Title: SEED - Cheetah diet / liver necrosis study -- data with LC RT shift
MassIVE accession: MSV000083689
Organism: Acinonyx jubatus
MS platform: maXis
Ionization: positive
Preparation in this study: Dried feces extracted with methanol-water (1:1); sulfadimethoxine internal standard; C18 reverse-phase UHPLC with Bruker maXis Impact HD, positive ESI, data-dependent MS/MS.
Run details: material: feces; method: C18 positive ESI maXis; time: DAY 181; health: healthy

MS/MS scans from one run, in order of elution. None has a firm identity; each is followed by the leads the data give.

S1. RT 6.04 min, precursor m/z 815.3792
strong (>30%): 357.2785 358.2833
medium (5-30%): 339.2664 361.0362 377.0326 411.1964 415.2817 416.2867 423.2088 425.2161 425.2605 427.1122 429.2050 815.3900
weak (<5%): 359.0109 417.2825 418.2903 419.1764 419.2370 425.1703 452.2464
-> Best ion formula, uncertain: C41H60NaO15+. A better scan would help confirm this.
Possible structures for C41H60O15 [M+Na]+ (probability): Betavulgaroside II, CC1(C)CCC2(C(=O)O)CCC3(C)C(=CCC4C5(C)CCC(OC6OC(C(=O)O)C7OC(O)(C(=O)O)C(OCC(=O)O)OC7C6O)C(C)(C)C5CCC43C)C2C1, p=0.12; not listed, p=0.88
Peak assignments: 357.2785 C24H37O2+; 361.0362 C11H14NaO12+; 377.0326 C11H14NaO13+; 411.1964 C28H27O3+; 415.2817 C24H40NaO4+; 419.2370 C31H31O+; 425.2161 C22H33O8+; 429.2050 C28H29O4+; 815.3900 C41H60NaO15+ precursor

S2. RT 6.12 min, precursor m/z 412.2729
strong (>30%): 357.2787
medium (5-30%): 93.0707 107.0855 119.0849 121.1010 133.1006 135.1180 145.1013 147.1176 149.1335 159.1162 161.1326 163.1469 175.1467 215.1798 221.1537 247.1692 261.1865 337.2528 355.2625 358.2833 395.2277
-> Low-mass fragments fit 161.1326 C12H17+, 159.1162 C12H15+, 145.1013 C11H13+, 133.1006 C10H13+, 121.1010 C9H13+, 119.0849 C9H11+, 107.0855 C8H11+. Formula: undetermined. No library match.

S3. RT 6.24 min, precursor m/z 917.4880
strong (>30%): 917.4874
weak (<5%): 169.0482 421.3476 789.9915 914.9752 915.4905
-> Best ion formula, uncertain: C47H74NaO16+. A better scan would help confirm this.

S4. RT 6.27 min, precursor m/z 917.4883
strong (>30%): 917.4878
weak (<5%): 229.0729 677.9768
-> Best ion formula, uncertain: C47H74NaO16+. A better scan would help confirm this.

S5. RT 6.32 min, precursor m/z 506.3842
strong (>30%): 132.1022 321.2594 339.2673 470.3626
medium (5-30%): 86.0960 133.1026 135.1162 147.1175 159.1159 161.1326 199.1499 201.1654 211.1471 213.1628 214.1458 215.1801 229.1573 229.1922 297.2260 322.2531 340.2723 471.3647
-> Likely leucinodeoxycholic acid, CC(C)CC(NC(=O)CCC(C)C1CCC2C3CCC4CC(O)CCC4(C)C3CC(O)C12C)C(=O)O or a close isomer (C30H51NO5, [M+H]+).

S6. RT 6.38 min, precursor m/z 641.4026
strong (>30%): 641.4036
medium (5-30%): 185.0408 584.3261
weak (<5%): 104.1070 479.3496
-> Likely formula C36H58O8 ([M+Na]+, ion C36H58NaO8+).
Possible structures for C36H58O8 [M+Na]+ (probability): CC1(C)CCC2(C(=O)OC3OC(CO)C(O)C(O)C3O)CCC3(C)C(=CCC4C5(C)CCC(O)C(C)(C)C5CCC43C)C2C1, p=0.30; Clavaric acid, CC(CCC(O)C(C)(C)O)C1CCC2(C)C3=C(CCC12C)C1(C)CC(OC(=O)CC(C)(O)CC(=O)O)C(=O)C(C)(C)C1CC3, p=0.14; CC1CCC2(C(=O)OC3OC(CO)C(O)C(O)C3O)CCC3(C)C(=CCC4C5(C)CCCC(C)(C)C5CCC43C)C2C1(C)O, p=0.12; CC1(C)CCC2(C(=O)OC3OC(CO)C(O)C(O)C3O)CCC3(C)C(=CCC4C5(C)CCCC(C)(CO)C5CCC43C)C2C1 (in silico), p=0.03; not listed, p=0.41
Peak assignments: 185.0408 C6H10NaO5+; 479.3496 C30H48NaO3+ loss of C6H10O5; 641.4036 C36H58NaO8+ precursor

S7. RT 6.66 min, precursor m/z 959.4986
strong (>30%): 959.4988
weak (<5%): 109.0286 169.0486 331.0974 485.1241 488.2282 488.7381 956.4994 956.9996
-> Likely formula C49H76O17 ([M+Na]+, ion C49H76NaO17+). This ion alone may not settle the call.
Peak assignments: 109.0286 C6H5O2+; 169.0486 C8H9O4+; 959.4988 C49H76NaO17+ precursor

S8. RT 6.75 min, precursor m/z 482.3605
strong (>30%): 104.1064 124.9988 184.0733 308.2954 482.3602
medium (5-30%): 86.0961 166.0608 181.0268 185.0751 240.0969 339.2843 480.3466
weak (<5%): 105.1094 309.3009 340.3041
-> A weak lead: LPC O-16:0, C24H52NO6P, [M+H]+. A better scan would help confirm this.
Peak assignments: 86.0961 C5H12N+; 104.1064 C5H14NO+; 124.9988 C2H6O4P+; 184.0733 C5H15NO4P+; 482.3602 C24H53NO6P+ precursor

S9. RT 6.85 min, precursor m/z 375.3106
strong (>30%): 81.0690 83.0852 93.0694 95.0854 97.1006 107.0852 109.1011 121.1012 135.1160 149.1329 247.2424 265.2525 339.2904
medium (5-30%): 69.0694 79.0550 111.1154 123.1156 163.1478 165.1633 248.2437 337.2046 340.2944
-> Probably MG 18:0;O, C21H42O5, as [M+H]+.
Peak assignments: 69.0694 C5H9+; 79.0550 C6H7+; 81.0690 C6H9+; 83.0852 C6H11+; 93.0694 C7H9+; 95.0854 C7H11+; 97.1006 C7H13+; 107.0852 C8H11+; 109.1011 C8H13+; 121.1012 C9H13+; 123.1156 C9H15+; 135.1160 C10H15+; 149.1329 C11H17+; 163.1478 C12H19+; 165.1633 C12H21+; 247.2424 C18H31+ loss of C3H12O5; 265.2525 C18H33O+ loss of C3H10O4

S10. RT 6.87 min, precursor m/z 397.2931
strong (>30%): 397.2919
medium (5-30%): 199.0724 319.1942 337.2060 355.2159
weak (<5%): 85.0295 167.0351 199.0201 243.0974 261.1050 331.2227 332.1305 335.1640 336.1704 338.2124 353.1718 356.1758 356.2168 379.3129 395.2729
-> The ion is C21H42NaO5+. This ion alone may not settle the call.

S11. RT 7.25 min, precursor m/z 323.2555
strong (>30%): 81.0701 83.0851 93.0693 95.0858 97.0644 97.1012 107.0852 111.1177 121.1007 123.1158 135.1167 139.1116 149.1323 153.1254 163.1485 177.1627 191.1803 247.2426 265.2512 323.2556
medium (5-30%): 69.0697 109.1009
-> Best ion formula, uncertain: C18H36NaO3+.
Possible structures for C18H36O3 [M+Na]+ (probability): 18-hydroxyoctadecanoic acid, O=C(O)CCCCCCCCCCCCCCCCCO, p=0.24; 10(S)-Hydroxyoctadecanoic acid, CCCCCCCCC(O)CCCCCCCCC(=O)O, p=0.11; 9-hydroxy-octadecanoate, CCCCCCCCCC(O)CCCCCCCC(=O)O, p=0.04; 11-Hydroxystearic acid, CCCCCCCC(O)CCCCCCCCCC(=O)O, p=0.04; not listed, p=0.57
Peak assignments: 69.0697 C5H9+; 81.0701 C6H9+; 83.0851 C6H11+; 93.0693 C7H9+; 95.0858 C7H11+; 97.0644 C6H9O+; 97.1012 C7H13+; 107.0852 C8H11+; 109.1009 C8H13+; 121.1007 C9H13+; 123.1158 C9H15+; 135.1167 C10H15+ loss of C8H21NaO3; 139.1116 C9H15O+ loss of C9H21NaO2; 149.1323 C11H17+ loss of C7H19NaO3; 153.1254 C8H18NaO+ loss of C10H18O2; 163.1485 C12H19+ loss of C6H17NaO3; 177.1627 C13H21+ loss of C5H15NaO3; 247.2426 C18H31+ loss of H5NaO3; 265.2512 C18H33O+ loss of H3NaO2; 323.2556 C18H36NaO3+ precursor

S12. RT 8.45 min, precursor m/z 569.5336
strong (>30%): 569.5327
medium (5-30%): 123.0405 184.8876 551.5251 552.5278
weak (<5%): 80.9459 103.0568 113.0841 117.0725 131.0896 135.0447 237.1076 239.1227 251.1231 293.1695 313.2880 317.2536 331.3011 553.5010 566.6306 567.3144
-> Reads as inorganic or metal-containing ion. A better scan would help confirm this.

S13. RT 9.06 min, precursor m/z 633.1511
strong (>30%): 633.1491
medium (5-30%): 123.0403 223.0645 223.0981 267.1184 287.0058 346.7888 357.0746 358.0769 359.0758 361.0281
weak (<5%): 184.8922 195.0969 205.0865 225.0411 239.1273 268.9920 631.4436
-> Reads as siloxane background ion. A better scan would help confirm this.

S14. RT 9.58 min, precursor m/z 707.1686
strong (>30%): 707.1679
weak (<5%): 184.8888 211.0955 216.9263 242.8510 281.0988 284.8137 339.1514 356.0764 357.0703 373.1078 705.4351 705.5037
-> Reads as siloxane background ion. A better scan would help confirm this.

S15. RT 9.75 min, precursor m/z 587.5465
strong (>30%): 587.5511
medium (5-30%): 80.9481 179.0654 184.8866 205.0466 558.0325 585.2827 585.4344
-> Best ion formula, uncertain: C36H72N2NaO2+. This ion alone may not settle the call.

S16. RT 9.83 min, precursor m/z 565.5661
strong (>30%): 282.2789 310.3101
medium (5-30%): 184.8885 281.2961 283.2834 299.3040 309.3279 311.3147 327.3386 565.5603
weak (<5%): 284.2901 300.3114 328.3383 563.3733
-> Best ion formula, uncertain: C36H73N2O2+. The call may need more than this one scan.
Possible structures for C36H72N2O2 [M+H]+ (probability): N-[2-(hexadecanoylamino)ethyl]octadecanamide, CCCCCCCCCCCCCCCCCC(=O)NCCNC(=O)CCCCCCCCCCCCCCC, p=0.11; CCCCCCCCCCCCCCCC(=O)NCCN(CC)C(=O)CCCCCCCCCCCCCCC (in silico), p=0.05; not listed, p=0.84
Peak assignments: 282.2789 C18H36NO+; 299.3040 C18H39N2O+; 310.3101 C20H40NO+; 565.5603 C36H73N2O2+ precursor

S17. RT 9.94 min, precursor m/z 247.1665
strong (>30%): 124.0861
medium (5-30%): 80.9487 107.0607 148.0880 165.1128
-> Best ion formula, uncertain: C12H19N6+.
Peak assignments: 107.0607 C6H7N2+ loss of C6H12N4; 124.0861 C6H10N3+ loss of C6H9N3; 165.1128 C8H13N4+ loss of C4H6N2

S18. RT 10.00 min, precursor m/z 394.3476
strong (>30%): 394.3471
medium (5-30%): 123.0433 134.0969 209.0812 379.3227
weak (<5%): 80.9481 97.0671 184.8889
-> The ion is C28H44N+. A better scan would help confirm this.

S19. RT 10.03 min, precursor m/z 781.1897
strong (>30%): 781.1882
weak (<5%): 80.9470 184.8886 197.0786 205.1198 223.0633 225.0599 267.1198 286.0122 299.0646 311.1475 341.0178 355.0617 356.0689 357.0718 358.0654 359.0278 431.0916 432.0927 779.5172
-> Reads as siloxane background ion. A better scan would help confirm this.

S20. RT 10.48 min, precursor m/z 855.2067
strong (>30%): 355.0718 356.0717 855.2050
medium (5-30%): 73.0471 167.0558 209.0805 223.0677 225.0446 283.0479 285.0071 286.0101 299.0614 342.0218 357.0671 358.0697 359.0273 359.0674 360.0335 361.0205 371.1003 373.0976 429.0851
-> Reads as siloxane background ion. A better scan would help confirm this.

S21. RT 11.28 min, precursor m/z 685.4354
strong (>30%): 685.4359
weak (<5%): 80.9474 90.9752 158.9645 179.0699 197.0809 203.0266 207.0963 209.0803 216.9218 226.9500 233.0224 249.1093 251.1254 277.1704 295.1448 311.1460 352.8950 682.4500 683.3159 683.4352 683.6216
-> Best ion formula, uncertain: C42H63NaO4P+. A better scan would help confirm this.

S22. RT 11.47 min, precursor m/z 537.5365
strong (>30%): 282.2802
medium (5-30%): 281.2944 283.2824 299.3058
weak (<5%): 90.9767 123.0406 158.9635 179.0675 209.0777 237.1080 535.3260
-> Best ion formula, uncertain: C34H69N2O2+. A better scan would help confirm this.
